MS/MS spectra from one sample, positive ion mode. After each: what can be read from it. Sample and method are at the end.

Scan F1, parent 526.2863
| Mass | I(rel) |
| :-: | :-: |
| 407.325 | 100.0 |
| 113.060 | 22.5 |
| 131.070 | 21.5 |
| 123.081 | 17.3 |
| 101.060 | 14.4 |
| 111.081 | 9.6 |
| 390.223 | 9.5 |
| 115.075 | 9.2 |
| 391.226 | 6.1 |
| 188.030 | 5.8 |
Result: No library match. Formula: undetermined. Low-mass fragments fit 131.070 C6H11O3+, 123.081 C8H11O+, 115.075 C6H11O2+, 113.060 C6H9O2+, 111.081 C7H11O+, 101.060 C5H9O2+. It comes off at 6.6 min.

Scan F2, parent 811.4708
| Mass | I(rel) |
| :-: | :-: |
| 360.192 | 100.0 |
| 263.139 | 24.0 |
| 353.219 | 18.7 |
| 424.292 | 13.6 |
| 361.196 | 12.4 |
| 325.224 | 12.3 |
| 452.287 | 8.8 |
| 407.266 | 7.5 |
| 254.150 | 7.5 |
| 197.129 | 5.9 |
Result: Ion formula probably C41H63N8O9+. Estimated probability 0.76. It comes off at 3.7 min.
Peak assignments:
325.224 C16H29N4O3+
263.139 C14H19N2O3+
254.150 C12H20N3O3+
197.129 C10H17N2O2+

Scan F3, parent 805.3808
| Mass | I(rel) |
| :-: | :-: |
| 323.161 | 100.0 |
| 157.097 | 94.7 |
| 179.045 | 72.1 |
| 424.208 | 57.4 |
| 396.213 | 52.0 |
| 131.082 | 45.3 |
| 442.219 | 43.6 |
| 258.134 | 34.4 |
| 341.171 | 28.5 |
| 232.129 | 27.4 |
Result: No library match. Formula: undetermined. Low-mass fragments fit 157.097 C7H13N2O2+, 131.082 C5H11N2O2+. It comes off at 4.1 min.

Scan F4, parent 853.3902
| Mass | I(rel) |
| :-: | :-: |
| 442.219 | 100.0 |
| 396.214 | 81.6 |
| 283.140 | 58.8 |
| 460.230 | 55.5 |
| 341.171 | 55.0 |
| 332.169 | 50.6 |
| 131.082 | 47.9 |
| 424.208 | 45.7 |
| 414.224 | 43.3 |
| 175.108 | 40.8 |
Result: Ion formula probably C32H57N10O17+. Estimated probability 0.67. It comes off at 3.8 min.
Chance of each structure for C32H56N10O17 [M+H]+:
0.16 Gramibactin B, CCCCCCCC(=O)NC(C(=O)NC(C(=O)NC(C(=O)NC(CCC[N+]([O-])=NO)C(=O)NCC(=O)NC(CCC[N+]([O-])=NO)C(=O)O)C(C)O)C(C)O)C(O)C(=O)O
0.84 none of these
Peak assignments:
283.140 C12H19N4O4+
175.108 C7H15N2O3+
131.082 C5H11N2O2+

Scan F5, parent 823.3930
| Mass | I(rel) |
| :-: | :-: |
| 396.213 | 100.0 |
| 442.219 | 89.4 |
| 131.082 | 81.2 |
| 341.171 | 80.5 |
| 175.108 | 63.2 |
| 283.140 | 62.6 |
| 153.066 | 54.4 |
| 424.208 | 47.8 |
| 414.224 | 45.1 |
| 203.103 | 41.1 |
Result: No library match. Formula: undetermined. Low-mass fragments fit 153.066 C7H9N2O2+, 131.082 C5H11N2O2+. It comes off at 3.8 min.

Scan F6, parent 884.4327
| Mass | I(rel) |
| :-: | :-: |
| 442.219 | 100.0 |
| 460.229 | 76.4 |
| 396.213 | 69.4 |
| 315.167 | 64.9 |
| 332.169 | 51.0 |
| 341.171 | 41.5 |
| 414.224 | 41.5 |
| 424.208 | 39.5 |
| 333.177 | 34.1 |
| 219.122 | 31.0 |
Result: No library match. Formula: undetermined. It comes off at 4.1 min.

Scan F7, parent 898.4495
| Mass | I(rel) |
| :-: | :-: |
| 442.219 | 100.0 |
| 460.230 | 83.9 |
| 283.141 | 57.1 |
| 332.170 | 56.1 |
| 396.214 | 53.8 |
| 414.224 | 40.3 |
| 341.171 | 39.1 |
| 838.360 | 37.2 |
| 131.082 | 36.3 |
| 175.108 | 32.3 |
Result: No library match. Formula: undetermined. Low-mass fragments fit 131.082 C5H11N2O2+. It comes off at 3.8 min.

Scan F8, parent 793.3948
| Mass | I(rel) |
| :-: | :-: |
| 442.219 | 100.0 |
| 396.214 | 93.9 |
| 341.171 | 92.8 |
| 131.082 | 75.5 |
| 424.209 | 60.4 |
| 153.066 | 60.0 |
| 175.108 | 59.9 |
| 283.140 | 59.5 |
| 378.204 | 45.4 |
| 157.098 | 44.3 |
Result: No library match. Formula: undetermined. Low-mass fragments fit 157.098 C7H13N2O2+, 153.066 C7H9N2O2+, 131.082 C5H11N2O2+. It comes off at 3.8 min.

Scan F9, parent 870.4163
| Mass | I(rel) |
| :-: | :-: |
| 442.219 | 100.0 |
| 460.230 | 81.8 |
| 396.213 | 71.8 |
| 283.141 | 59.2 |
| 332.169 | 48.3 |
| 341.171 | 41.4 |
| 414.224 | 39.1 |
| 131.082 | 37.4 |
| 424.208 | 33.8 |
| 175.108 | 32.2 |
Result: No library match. Formula: undetermined. Low-mass fragments fit 131.082 C5H11N2O2+. It comes off at 3.9 min.

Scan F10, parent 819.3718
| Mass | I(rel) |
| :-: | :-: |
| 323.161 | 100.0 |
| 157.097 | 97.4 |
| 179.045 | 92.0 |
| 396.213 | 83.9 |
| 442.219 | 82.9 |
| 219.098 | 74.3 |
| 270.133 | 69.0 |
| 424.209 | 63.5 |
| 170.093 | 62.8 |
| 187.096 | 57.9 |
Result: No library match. Formula: undetermined. Low-mass fragments fit 170.093 C7H12N3O2+, 157.097 C7H13N2O2+. It comes off at 4.0 min.

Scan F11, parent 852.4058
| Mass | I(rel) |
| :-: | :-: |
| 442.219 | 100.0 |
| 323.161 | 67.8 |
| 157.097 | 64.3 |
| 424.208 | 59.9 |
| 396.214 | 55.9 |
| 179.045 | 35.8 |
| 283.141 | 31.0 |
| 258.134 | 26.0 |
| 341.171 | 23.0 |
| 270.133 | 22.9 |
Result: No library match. Formula: undetermined. Low-mass fragments fit 157.097 C7H13N2O2+. It comes off at 4.1 min.

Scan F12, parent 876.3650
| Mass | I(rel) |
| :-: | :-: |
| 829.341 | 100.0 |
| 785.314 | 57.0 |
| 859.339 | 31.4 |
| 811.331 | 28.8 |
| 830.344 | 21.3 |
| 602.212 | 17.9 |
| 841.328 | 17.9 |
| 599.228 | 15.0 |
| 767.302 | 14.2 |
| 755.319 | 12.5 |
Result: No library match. Formula: undetermined. Mass differences fit NH3 to 859.339, H2O + NH3 to 841.328. It comes off at 4.2 min.

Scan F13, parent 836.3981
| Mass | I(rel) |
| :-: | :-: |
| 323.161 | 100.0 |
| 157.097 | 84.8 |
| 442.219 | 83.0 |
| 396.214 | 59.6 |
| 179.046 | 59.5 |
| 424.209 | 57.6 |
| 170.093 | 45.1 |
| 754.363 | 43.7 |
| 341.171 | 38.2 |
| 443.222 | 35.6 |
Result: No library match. Formula: undetermined. Low-mass fragments fit 170.093 C7H12N3O2+, 157.097 C7H13N2O2+. It comes off at 4.1 min.

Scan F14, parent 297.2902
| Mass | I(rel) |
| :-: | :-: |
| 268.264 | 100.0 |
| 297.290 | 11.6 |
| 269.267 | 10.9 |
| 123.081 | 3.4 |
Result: Ion formula probably C18H37N2O+. Estimated probability 0.77. It comes off at 6.1 min.
Peak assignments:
297.290 C18H37N2O+ (precursor)
268.264 C17H34NO+ (loss of CH3N)

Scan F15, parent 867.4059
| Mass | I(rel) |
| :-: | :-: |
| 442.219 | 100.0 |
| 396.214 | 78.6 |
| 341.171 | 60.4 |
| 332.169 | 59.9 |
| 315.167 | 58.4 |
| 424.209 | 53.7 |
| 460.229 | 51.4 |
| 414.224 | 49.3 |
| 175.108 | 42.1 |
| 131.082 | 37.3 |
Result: Ion formula probably C33H59N10O17+. Estimated probability 0.55. It comes off at 4.1 min.
Peak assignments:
175.108 C7H15N2O3+
131.082 C5H11N2O2+

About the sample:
Species: Paraburkholderia sp. GV072
Instrument: Q Exactive
This injection: medium: R2A; material: culture supernatant; method: C18 reverse phase, positive mode, Q Exactive; extract: methanol-water (1:1); strain: Paraburkholderia sp. GV072
Data set: Populus trees 153 microbial isolates
MassIVE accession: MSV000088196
